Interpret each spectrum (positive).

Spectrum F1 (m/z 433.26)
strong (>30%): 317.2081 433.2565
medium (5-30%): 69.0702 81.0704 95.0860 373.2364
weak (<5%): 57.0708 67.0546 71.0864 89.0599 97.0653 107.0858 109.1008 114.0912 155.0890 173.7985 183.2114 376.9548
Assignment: Fragments with one fitting formula: 107.0858 C8H11+, 95.0860 C7H11+, 89.0599 C4H9O2+, 81.0704 C6H9+, 69.0702 C5H9+. Retention 6.1 min.

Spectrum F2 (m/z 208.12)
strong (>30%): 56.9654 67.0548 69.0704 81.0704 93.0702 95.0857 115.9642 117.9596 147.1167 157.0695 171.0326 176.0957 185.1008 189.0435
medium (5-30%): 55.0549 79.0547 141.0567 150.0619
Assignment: Fragments with one fitting formula: 69.0704 C5H9+, 55.0549 C4H7+. Retention 5.9 min.

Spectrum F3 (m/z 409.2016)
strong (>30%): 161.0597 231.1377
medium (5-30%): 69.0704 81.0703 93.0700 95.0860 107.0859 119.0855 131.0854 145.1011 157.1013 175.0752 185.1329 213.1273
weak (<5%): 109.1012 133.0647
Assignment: Fragments with one fitting formula: 145.1011 C11H13+, 131.0854 C10H11+, 119.0855 C9H11+, 95.0860 C7H11+, 81.0703 C6H9+. Retention 6.2 min.

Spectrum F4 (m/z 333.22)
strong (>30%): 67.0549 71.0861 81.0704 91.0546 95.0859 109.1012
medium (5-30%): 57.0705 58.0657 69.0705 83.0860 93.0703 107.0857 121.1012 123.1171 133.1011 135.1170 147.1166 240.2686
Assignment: Fragments with one fitting formula: 109.1012 C8H13+, 95.0859 C7H11+, 91.0546 C7H7+, 81.0704 C6H9+, 67.0549 C5H7+. Commonly read as 91.0546 (benzyl or tropylium), though other structures fit. Retention 6.0 min.

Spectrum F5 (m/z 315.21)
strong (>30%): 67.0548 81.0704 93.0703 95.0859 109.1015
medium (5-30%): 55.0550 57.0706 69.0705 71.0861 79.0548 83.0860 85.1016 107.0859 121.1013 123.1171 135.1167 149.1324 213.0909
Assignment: Fragments with one fitting formula: 109.1015 C8H13+, 95.0859 C7H11+, 93.0703 C7H9+, 81.0704 C6H9+, 67.0548 C5H7+. Retention 6.0 min.

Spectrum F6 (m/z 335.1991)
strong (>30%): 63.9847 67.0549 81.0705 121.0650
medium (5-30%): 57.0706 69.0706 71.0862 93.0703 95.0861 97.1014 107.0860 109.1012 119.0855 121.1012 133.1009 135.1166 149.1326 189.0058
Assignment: Fragments with one fitting formula: 95.0861 C7H11+, 81.0705 C6H9+, 71.0862 C5H11+, 67.0549 C5H7+, 57.0706 C4H9+. Retention 6.3 min.

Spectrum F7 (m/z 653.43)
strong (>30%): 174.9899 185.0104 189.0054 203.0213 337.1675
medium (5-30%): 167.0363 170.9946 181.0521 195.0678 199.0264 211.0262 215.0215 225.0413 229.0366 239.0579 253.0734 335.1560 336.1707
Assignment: Unknown. Retention 6.1 min.

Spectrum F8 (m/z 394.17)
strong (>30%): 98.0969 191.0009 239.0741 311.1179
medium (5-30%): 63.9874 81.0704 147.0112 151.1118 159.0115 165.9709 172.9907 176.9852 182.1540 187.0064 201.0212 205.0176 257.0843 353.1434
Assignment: Fragments with one fitting formula: 98.0969 C6H12N+, 81.0704 C6H9+. Retention 5.9 min.

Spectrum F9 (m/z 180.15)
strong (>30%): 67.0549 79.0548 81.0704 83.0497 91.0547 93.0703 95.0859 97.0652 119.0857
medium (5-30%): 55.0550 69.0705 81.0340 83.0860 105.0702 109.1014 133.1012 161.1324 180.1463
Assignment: Fragments with one fitting formula: 95.0859 C7H11+, 93.0703 C7H9+, 81.0704 C6H9+, 79.0548 C6H7+, 67.0549 C5H7+. Retention 5.9 min.

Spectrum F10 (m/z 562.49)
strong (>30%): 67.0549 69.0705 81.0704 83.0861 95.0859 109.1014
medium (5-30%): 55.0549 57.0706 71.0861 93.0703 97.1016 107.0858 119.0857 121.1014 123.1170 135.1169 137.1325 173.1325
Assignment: Tentative composition C36H65O4+. What was isolated is the M+1 isotope of that ion. (p = 0.89). Retention 6.1 min.

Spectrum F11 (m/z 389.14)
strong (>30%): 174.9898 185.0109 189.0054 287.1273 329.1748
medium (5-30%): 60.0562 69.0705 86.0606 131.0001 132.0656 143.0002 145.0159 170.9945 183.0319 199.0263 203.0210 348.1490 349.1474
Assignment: Fragments with one fitting formula: 132.0656 C5H10NO3+, 86.0606 C4H8NO+, 69.0705 C5H9+. Retention 6.0 min.

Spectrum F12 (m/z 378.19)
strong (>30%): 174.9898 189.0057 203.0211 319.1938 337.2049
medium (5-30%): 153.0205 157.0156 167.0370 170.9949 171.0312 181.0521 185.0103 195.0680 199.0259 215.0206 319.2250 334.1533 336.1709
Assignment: No annotation. Retention 6.1 min.

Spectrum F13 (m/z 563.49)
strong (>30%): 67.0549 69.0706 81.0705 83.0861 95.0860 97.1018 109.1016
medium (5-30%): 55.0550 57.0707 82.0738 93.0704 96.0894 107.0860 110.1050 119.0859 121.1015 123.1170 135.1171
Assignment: Fragments with one fitting formula: 109.1016 C8H13+, 95.0860 C7H11+, 81.0705 C6H9+, 69.0706 C5H9+, 67.0549 C5H7+. Retention 6.1 min.

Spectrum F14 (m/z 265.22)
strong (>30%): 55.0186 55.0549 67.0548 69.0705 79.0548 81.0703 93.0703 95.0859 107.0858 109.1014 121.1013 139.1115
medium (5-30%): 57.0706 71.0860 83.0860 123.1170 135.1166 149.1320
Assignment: Fragments with one fitting formula: 57.0706 C4H9+, 55.0549 C4H7+, 55.0186 C3H3O+. Retention 5.9 min.

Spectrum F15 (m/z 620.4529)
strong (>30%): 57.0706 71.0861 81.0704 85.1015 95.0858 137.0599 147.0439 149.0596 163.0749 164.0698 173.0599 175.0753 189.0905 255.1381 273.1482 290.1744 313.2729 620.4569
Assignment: Fragments with one fitting formula: 95.0858 C7H11+, 85.1015 C6H13+, 81.0704 C6H9+, 71.0861 C5H11+, 57.0706 C4H9+. Retention 6.3 min.

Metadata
Organism or sample type: Euphorbiaceae
Acquired on: Q-Exactive Plus
Preparation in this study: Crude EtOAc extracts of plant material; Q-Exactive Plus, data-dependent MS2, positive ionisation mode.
Method: Q-Exactive Plus, ddMS2, positive mode
Extract: ethyl acetate
Setting: New Caledonia
Material: plant crude extract
Data set: New Caledonian Euphorbiaceae part1
MassIVE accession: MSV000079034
